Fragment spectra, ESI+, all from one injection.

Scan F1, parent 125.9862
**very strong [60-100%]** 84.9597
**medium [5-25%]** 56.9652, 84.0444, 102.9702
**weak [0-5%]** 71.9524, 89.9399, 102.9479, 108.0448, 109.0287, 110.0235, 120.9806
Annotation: Reads as calcium adduct ion (CaC3H4NO2+). Confidence 0.65. Retention time: 0.7 min.

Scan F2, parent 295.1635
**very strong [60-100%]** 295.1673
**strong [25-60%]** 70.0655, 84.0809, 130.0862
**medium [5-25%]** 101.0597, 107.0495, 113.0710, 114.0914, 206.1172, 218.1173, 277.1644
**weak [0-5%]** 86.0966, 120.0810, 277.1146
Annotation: Fragments with one fitting formula: 130.0862 C6H12NO2+, 120.0810 C8H10N+, 114.0914 C6H12NO+, 113.0710 C5H9N2O+, 101.0597 C5H9O2+, 86.0966 C5H12N+, 84.0809 C5H10N+, 70.0655 C4H8N+. Tentative formulas, best first: C15H23N2O4+ (score 0.10, explains 82%). Retention time: 0.7 min.

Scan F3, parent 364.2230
**very strong [60-100%]** 364.2237 [precursor]
**strong [25-60%]** 156.0771 [C6H10N3O2+], 167.1068 [C10H15O2+]
**medium [5-25%]** 84.0807 [C5H10N+], 86.0349, 86.0962 [C5H12N+], 93.0697 [C7H9+], 110.0711 [C5H8N3+], 121.1009 [C9H13+], 278.1134 [C13H16N3O4+ (loss of C6H14)], 311.1569, 318.2176 [C18H28N3O2+ (loss of CH2O2)]
Annotation: Ion formula probably C19H30N3O4+. A better scan would help confirm this. Confidence 0.80. Retention time: 0.7 min.

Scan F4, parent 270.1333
**very strong [60-100%]** 270.1332 [precursor]
**strong [25-60%]** 140.0705 [C7H10NO2+], 211.1440, 224.1280 [C12H18NO3+ (loss of CH2O2)]
**medium [5-25%]** 85.0649 [C5H9O+], 183.1494
**weak [0-5%]** 67.0544 [C5H7+], 70.0653 [C4H8N+], 84.0806 [C5H10N+], 86.0963 [C5H12N+], 98.0599 [C5H8NO+], 125.0468 [C6H7NO2+•], 169.0969, 253.1651
Annotation: Ion formula probably C13H20NO5+. A better scan would help confirm this. Confidence 0.83. Retention time: 0.7 min.

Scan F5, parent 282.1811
**very strong [60-100%]** 282.1812 [precursor]
**strong [25-60%]** 110.0712 [C5H8N3+], 236.1758 [C13H22N3O+ (loss of CH2O2)]
**medium [5-25%]** 84.0809 [C5H10N+], 101.0597 [C5H9O2+], 130.0862 [C6H12NO2+], 156.0770 [C6H10N3O2+], 169.0584
**weak [0-5%]** 70.0656 [C4H8N+], 72.0810 [C4H10N+], 112.0754, 112.0868 [C5H10N3+], 223.1071 [C11H15N2O3+ (loss of C3H9N)], 237.1582
Annotation: [M+H]+ of C14H23N3O3; probably 3-(1H-imidazol-5-yl)-2-(octanoylamino)propanoic acid, CCCCCCCC(=O)NC(Cc1cnc[nH]1)C(=O)O or a near isomer. Likely class: Carboxylic acids and derivatives. Confidence 0.78. Retention time: 0.7 min.
Structure candidates for C14H23N3O3 [M+H]+, most likely first: 3-(1H-imidazol-5-yl)-2-(octanoylamino)propanoic acid, CCCCCCCC(=O)NC(Cc1cnc[nH]1)C(=O)O (0.21) | not listed (0.79)

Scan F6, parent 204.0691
**very strong [60-100%]** 82.0652 [C5H8N+], 186.0582 [C8H12NO2S+ (loss of H2O)]
**strong [25-60%]** 84.0444 [C4H6NO+], 126.0550 [C6H8NO2+ (loss of C2H6OS)], 140.0531 [C7H10NS+ (loss of CH2O2 + H2O)], 204.0678 [precursor]
**medium [5-25%]** 70.0653 [C4H8N+], 84.0807 [C5H10N+], 86.0058 [C3H4NS+], 86.0967 [C5H12N+], 86.9899 [C3H3OS+], 105.0005 [C3H5O2S+ (loss of C5H9NO)], 132.0115 [C4H6NO2S+ (loss of C4H8O)], 138.0549 [C7H8NO2+ (loss of CH6OS)]
Annotation: C8H14NO3S+; most likely C8H13NO3S as [M+H]+. No structure assigned. Likely class: Carboxylic acids and derivatives. Confidence 0.81. Retention time: 0.7 min.

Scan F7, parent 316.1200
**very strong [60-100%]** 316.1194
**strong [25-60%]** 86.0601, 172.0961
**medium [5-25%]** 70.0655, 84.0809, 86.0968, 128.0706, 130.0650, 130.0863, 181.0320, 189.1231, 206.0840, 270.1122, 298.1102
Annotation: Losses from the precursor: H2O to 298.1102. Fragments with one fitting formula: 130.0863 C6H12NO2+, 130.0650 C9H8N+, 128.0706 C6H10NO2+, 86.0968 C5H12N+, 86.0601 C4H8NO+, 84.0809 C5H10N+, 70.0655 C4H8N+. Tentative formulas, best first: C14H22NO5S+ (score 0.19, explains 82%). Retention time: 0.7 min.

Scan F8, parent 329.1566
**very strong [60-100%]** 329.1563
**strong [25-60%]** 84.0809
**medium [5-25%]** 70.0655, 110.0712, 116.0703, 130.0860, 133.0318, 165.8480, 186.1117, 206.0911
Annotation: Fragments with one fitting formula: 130.0860 C6H12NO2+, 116.0703 C5H10NO2+, 110.0712 C5H8N3+, 84.0809 C5H10N+, 70.0655 C4H8N+. Tentative formulas, best first: C12H21N6O5+ (score 0.12, explains 83%). Retention time: 0.7 min.

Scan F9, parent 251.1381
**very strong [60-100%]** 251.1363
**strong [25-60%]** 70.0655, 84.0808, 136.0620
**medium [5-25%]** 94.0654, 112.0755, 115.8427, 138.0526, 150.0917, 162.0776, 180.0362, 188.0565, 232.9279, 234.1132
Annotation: Fragments with one fitting formula: 150.0917 C9H12NO+, 112.0755 C6H10NO+, 94.0654 C6H8N+, 84.0808 C5H10N+, 70.0655 C4H8N+. Retention time: 0.7 min.

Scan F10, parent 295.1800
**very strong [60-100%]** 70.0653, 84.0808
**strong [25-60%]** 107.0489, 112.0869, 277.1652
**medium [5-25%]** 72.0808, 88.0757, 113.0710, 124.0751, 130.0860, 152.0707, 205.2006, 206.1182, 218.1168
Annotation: Fragments with one fitting formula: 130.0860 C6H12NO2+, 113.0710 C5H9N2O+, 107.0489 C7H7O+, 88.0757 C4H10NO+, 84.0808 C5H10N+, 72.0808 C4H10N+, 70.0653 C4H8N+. Retention time: 0.7 min.

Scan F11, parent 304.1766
**very strong [60-100%]** 245.1284 [C14H17N2O2+ (loss of CH5N3)], 304.1763 [precursor]
**strong [25-60%]** 217.1331 [C13H17N2O+ (loss of C2H5N3O)]
**medium [5-25%]** 70.0654 [C4H8N+], 84.0808 [C5H10N+], 98.0600 [C5H8NO+], 120.0811 [C8H10N+], 130.0864 [C6H12NO2+], 232.0637, 287.1488 [C15H19N4O2+ (loss of NH3)]
**weak [0-5%]** 72.0810 [C4H10N+], 86.0961 [C5H12N+], 91.0546 [C7H7+], 246.1307
Annotation: [M+H]+ of C15H21N5O2; probably N=C(N)NCCCC1NC(=O)C(Cc2ccccc2)NC1=O or a near isomer. Likely class: Carboxylic acids and derivatives. Confidence 0.74. Retention time: 0.8 min.
Structure candidates for C15H21N5O2 [M+H]+, most likely first: N=C(N)NCCCC1NC(=O)C(Cc2ccccc2)NC1=O (0.74) | not listed (0.26)

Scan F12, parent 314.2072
**very strong [60-100%]** 110.0712 [C5H8N3+], 156.0766 [C6H10N3O2+], 314.2081 [precursor]
**strong [25-60%]** 70.0654 [C4H8N+], 215.1394 [C10H19N2O3+ (loss of C5H9NO)]
**medium [5-25%]** 72.0812 [C4H10N+], 83.0605 [C4H7N2+], 84.0807 [C5H10N+], 86.0967 [C5H12N+], 116.0706 [C5H10NO2+], 130.0652 [C9H8N+], 171.0775, 268.1664, 297.1815 [C15H25N2O4+ (loss of NH3)]
Annotation: C15H28N3O4+; most likely C15H27N3O4 as [M+H]+. No structure assigned. A better scan would help confirm this. Confidence 0.75. Retention time: 0.8 min.

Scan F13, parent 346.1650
**very strong [60-100%]** 346.1653 [precursor]
**strong [25-60%]** 285.1358 [C17H19NO3+•]
**medium [5-25%]** 72.0812 [C4H10N+], 84.0809 [C5H10N+], 116.0708 [C5H10NO2+], 145.0976, 185.0833 [C12H11NO+•], 186.0911 [C12H12NO+], 244.9958, 246.1127 [C14H16NO3+]
Annotation: [M+H]+ of C19H23NO5; best candidate, uncertain: COc1cccc(OC)c1OCCNCC1COc2ccccc2O1. A better scan would help confirm this. Confidence 0.53. Retention time: 0.8 min.
Structure candidates for C19H23NO5 [M+H]+, most likely first: COc1cccc(OC)c1OCCNCC1COc2ccccc2O1 (0.53) | not listed (0.47)

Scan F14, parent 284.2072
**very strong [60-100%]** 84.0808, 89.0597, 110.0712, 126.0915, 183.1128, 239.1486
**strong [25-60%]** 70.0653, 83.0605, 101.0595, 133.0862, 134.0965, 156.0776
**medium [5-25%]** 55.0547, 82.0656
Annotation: Losses from the precursor: C2H7N to 239.1486. Fragments with one fitting formula: 110.0712 C5H8N3+, 84.0808 C5H10N+, 83.0605 C4H7N2+, 82.0656 C5H8N+, 70.0653 C4H8N+, 55.0547 C4H7+. Retention time: 0.8 min.

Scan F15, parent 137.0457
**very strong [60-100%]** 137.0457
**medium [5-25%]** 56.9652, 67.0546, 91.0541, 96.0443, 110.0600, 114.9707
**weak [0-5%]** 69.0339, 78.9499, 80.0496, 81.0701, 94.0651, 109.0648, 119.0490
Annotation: C5H5N4O+; most likely C5H4N4O as [M+H]+. No structure assigned. Retention time: 0.9 min.

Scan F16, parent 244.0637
**very strong [60-100%]** 133.0316 [C5H9O2S+]
**medium [5-25%]** 70.0653 [C4H8N+], 72.0809 [C4H10N+], 84.0808 [C5H10N+], 86.0965, 87.0263 [C4H7S+], 130.0495 [C5H8NO3+], 198.1117
**weak [0-5%]** 61.0110, 69.0700
Annotation: C10H14NO4S+; most likely C10H13NO4S as [M+H]+. No structure assigned. A better scan would help confirm this. Confidence 0.73. Retention time: 0.9 min.

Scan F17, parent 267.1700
**very strong [60-100%]** 72.0810 [C4H10N+], 250.1434 [C14H20NO3+ (loss of NH3)], 267.1699 [precursor]
**strong [25-60%]** 137.0596 [C8H9O2+]
**medium [5-25%]** 84.0805 [C5H10N+], 99.9361, 101.0596 [C5H9O2+], 112.0874, 120.0806 [C8H10N+], 122.0722, 137.8813, 138.0633, 167.0814 [C8H11N2O2+], 179.0705 [C10H11O3+ (loss of C4H12N2)]
Annotation: Likely COc1cc(CCC(=O)NCCCCN)ccc1O (C14H22N2O3, [M+H]+). Likely class: Phenols. Confidence 0.75. Retention time: 0.9 min.
Structure candidates for C14H22N2O3 [M+H]+, most likely first: COc1cc(CCC(=O)NCCCCN)ccc1O (0.75) | not listed (0.25)

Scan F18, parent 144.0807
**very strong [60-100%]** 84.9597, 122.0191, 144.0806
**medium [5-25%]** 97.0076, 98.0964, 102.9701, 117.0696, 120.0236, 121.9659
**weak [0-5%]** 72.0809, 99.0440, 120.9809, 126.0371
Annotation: Ion formula probably C10H10N+. The call may need more than this one scan. Much of the strong signal is not assigned to this ion. Retention time: 0.9 min.

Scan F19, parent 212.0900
**very strong [60-100%]** 212.0916 [precursor]
**strong [25-60%]** 70.0654 [C4H8N+], 112.0393 [C5H6NO2+], 184.0977
**medium [5-25%]** 72.0809 [C4H10N+], 84.0806 [C5H10N+], 86.0964, 114.0548 [C5H8NO2+ (loss of C5H6O2)], 116.0701 [C5H10NO2+ (loss of C5H4O2)], 116.1366, 152.0712 [C8H10NO2+ (loss of C2H4O2)], 166.0493 [C8H8NO3+ (loss of C2H6O)], 184.0426, 194.0448
Annotation: C10H14NO4+; most likely C10H13NO4 as [M+H]+. No structure assigned. Confidence 0.85. Retention time: 0.9 min.

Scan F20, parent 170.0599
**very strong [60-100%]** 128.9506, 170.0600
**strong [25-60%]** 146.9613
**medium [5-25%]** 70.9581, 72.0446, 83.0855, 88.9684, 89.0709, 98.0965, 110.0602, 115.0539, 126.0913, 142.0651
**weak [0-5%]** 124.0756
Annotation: The ion is C11H8NO+. Retention time: 0.9 min.

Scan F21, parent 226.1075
**very strong [60-100%]** 226.1071 [precursor]
**strong [25-60%]** 101.0595 [C5H9O2+], 126.0547 [C6H8NO2+], 207.1126
**medium [5-25%]** 55.0548 [C4H7+], 161.1074, 180.0648 [C9H10NO3+ (loss of C2H6O)], 203.9385
**weak [0-5%]** 83.0488 [C5H7O+], 84.0804 [C5H10N+], 109.9174, 114.8887
Annotation: C11H16NO4+; most likely C11H15NO4 as [M+H]+. No structure assigned. A better scan would help confirm this. Confidence 0.71. Retention time: 0.9 min.
Structure candidates for C11H15NO4 [M+H]+, most likely first: 5-(3-hydroxy-2-methyl-4-oxo-1-pyridinyl)pentanoic acid, Cc1c(O)c(=O)ccn1CCCCC(=O)O (0.14) | not listed (0.86)

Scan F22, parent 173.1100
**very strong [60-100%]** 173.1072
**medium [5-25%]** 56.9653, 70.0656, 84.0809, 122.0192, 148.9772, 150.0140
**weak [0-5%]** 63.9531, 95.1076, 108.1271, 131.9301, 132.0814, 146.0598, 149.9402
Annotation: Fragments with one fitting formula: 84.0809 C5H10N+, 70.0656 C4H8N+. Retention time: 0.9 min.

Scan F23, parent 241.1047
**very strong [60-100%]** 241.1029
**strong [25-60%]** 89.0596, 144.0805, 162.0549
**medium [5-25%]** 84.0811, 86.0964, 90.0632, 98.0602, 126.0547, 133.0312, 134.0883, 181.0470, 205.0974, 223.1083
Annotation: Fragments with one fitting formula: 144.0805 C10H10N+, 98.0602 C5H8NO+, 89.0596 C4H9O2+, 86.0964 C5H12N+, 84.0811 C5H10N+. Retention time: 0.9 min.

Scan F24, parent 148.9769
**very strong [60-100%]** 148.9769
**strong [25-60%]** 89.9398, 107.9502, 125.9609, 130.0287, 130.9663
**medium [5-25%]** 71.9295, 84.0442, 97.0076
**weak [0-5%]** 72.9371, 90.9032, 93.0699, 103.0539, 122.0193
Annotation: Likely inorganic or metal-containing ion. Confidence 0.80. Retention time: 0.9 min.

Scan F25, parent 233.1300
**very strong [60-100%]** 233.1287 [precursor]
**strong [25-60%]** 72.0810 [C4H10N+], 74.0602 [C3H8NO+], 133.0758 [C8H9N2+]
**medium [5-25%]** 55.0546 [C4H7+], 73.0843, 84.9597, 86.0964 [C5H12N+], 132.1022, 158.9279, 173.1294, 176.9391, 194.9219, 204.9330
Annotation: Ion formula probably C13H17N2O2+. Confidence 0.75. Retention time: 0.9 min.

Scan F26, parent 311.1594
**very strong [60-100%]** 311.1594 [precursor]
**strong [25-60%]** 84.0807 [C5H10N+], 140.0704 [C7H10NO2+]
**medium [5-25%]** 70.0654 [C4H8N+], 130.0864 [C6H12NO2+]
**weak [0-5%]** 86.0963 [C5H12N+], 109.9642, 120.0185, 126.0910 [C7H12NO+], 154.0860 [C8H12NO2+], 213.1233 [C10H17N2O3+ (loss of C5H6O2)], 223.1433 [C12H19N2O2+ (loss of C3H4O3)], 253.2659, 269.1491 [C13H21N2O4+ (loss of C2H2O)]
Annotation: Ion formula probably C15H23N2O5+. Confidence 0.72. Retention time: 0.9 min.

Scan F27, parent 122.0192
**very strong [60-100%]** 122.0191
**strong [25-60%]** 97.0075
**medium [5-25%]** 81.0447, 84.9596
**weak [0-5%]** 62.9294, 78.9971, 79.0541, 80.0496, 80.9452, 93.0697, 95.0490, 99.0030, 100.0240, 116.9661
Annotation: Unassigned. Retention time: 0.9 min.

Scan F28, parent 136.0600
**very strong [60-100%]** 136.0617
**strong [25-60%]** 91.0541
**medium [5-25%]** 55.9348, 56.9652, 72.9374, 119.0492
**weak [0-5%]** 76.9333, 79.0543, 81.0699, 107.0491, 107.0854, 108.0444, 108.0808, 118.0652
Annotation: Unassigned. Retention time: 0.9 min.

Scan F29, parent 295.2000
**very strong [60-100%]** 206.1172 [C12H16NO2+ (loss of C4H11NO)]
**strong [25-60%]** 70.0654 [C4H8N+], 164.0932, 295.2016 [precursor]
**medium [5-25%]** 84.0807 [C5H10N+], 107.0489 [C7H7O+], 113.9021, 114.0912 [C6H12NO+], 120.0808 [C8H10N+], 124.0759 [C7H10NO+], 146.0961 [C10H12N+], 152.0706 [C8H10NO2+], 189.8001, 276.2762
Annotation: C16H27N2O3+; most likely C16H26N2O3 as [M+H]+. No structure assigned. Confidence 0.71. Retention time: 0.9 min.

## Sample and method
Organism: Mus musculus
Mass spectrometer: Q Exactive
Extract: methanol-water (1:1)
Material: stool
Time: pre sleep deprivation
Latitude and longitude as deposited: 42.06 N, 87.67 W
Method: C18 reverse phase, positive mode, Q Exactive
Sleep: ad libitum
Strain: C57BL/6N
Treatment: BBS (control)
Project: ONR Primary - Stool
Accession: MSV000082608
